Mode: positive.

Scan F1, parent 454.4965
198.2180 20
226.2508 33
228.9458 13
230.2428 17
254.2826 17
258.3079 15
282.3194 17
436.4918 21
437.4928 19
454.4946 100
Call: Ion formula probably C30H64NO+. This scan alone may not settle the call. Observed at 572 s.

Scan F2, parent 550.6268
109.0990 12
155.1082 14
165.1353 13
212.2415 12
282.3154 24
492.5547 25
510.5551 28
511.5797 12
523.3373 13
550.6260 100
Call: Ion formula probably C38H80N+. Some main peaks are unassigned, so the spectrum may be mixed. Observed at 584 s.

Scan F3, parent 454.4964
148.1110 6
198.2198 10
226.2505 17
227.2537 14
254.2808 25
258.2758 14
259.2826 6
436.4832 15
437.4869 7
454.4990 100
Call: Ion formula probably C30H64NO+. This scan alone may not settle the call. Observed at 590 s.

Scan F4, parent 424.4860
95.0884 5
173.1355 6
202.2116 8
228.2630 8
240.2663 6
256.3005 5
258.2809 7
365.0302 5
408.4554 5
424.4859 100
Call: Ion formula probably C29H62N+. This scan alone may not settle the call. Observed at 596 s.

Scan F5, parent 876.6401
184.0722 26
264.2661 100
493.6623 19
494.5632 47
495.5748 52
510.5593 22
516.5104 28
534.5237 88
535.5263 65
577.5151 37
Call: Composition C47H90NO13+; not identified further. Observed at 603 s.

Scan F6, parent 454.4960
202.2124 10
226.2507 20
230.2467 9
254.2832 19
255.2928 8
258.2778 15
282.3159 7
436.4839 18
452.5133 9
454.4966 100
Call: Composition C30H64NO+; not identified further. This scan alone may not settle the call. Observed at 619 s.

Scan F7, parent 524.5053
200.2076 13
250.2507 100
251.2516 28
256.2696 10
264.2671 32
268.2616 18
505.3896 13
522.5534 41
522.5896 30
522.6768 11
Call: Ion formula probably C33H66NO3+. Observed at 634 s.

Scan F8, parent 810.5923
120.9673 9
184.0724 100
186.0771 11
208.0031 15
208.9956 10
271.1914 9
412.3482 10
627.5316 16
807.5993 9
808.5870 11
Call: Ion formula probably C44H86NNaO8P+. This ion alone may not settle the call. Observed at 634 s.
Assigned peaks: 271.1914 = C15H27O4+

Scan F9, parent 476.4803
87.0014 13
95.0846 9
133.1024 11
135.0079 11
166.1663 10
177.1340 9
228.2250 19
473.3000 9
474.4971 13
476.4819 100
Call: Ion formula probably C30H63NNaO+. This ion alone may not settle the call. Observed at 642 s.

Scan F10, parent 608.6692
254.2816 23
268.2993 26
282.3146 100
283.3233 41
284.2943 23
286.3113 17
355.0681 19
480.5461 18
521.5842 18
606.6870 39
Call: Ion formula probably C41H86NO+. Observed at 675 s.

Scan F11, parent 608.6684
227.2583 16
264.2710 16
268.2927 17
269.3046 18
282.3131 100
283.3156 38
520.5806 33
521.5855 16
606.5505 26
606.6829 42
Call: Ion formula probably C41H86NO+. This scan alone may not settle the call. Some main peaks are unassigned, so the spectrum may be mixed. Observed at 681 s.

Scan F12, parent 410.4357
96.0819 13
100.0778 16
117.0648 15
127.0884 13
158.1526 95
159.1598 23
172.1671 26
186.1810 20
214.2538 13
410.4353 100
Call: Ion formula probably C27H56NO+. Observed at 687 s.

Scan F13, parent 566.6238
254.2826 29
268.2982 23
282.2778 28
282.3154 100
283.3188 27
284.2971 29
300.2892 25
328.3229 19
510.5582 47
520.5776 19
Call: Ion formula probably C38H80NO+. Observed at 705 s.
Assigned peaks: 254.2826 = C17H36N+ | 268.2982 = C18H38N+ | 282.3154 = C19H40N+ | 510.5582 = C34H72NO+ loss of C4H8 | 520.5776 = C36H74N+ loss of C2H6O

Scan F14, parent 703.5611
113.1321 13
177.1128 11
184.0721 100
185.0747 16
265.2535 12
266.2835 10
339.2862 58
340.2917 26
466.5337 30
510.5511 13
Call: Fragments with one fitting formula: 113.1321 C8H17+. Observed at 721 s.

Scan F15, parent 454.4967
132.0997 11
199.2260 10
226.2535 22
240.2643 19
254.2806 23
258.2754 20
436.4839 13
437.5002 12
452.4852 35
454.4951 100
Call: Ion formula probably C30H64NO+. Observed at 722 s.

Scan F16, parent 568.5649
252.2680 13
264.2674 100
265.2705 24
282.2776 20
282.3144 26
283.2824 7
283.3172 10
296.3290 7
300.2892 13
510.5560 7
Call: Ion formula probably C36H74NO3+. This scan alone may not settle the call. Observed at 722 s.
Assigned peaks: 252.2680 = C17H34N+ | 264.2674 = C18H34N+ | 282.2776 = C18H36NO+ | 282.3144 = C19H40N+ | 296.3290 = C20H42N+ | 300.2892 = C18H38NO2+

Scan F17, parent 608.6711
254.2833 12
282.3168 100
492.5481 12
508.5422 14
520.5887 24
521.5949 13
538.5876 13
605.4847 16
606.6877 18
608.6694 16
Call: Ion formula probably C41H86NO+. Observed at 740 s.
Assigned peaks: 254.2833 = C17H36N+ | 282.3168 = C19H40N+ | 492.5481 = C34H70N+ | 508.5422 = C34H70NO+ | 608.6694 = C41H86NO+ (precursor)

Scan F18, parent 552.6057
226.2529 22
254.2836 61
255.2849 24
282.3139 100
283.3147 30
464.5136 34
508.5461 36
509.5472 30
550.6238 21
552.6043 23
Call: Candidate ion formulas, none certain: C37H78NO+ 0.38. Observed at 743 s.

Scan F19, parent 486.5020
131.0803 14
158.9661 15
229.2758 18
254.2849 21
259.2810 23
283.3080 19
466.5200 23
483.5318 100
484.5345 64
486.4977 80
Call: No annotation. Observed at 767 s.

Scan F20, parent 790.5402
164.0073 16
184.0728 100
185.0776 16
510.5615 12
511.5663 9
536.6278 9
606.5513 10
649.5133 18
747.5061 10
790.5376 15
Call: Ion formula probably C45H77NO8P+. Likely class: Glycerophospholipids. Observed at 780 s.
Assigned peaks: 184.0728 = C5H15NO4P+ | 790.5376 = C45H77NO8P+ (precursor)

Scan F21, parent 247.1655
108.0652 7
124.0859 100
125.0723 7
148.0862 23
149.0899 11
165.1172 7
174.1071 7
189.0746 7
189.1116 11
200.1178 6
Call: Ion formula probably C11H23N2O4+. Some main peaks are unassigned, so the spectrum may be mixed. Observed at 793 s.

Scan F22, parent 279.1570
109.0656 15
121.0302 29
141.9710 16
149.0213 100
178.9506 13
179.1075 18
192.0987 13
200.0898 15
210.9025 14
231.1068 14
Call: Composition C16H23O4+; not identified further. This scan alone may not settle the call. Some main peaks are unassigned, so the spectrum may be mixed. Observed at 840 s.

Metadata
Species named by the depositors: Pseudomonas aeruginosa group
Mass spectrometer: maXis
Run details: material: sputum (uncultured); health: cystic fibrosis
Dataset: WinCF pH Experiments
Keywords: cystic fibrosis
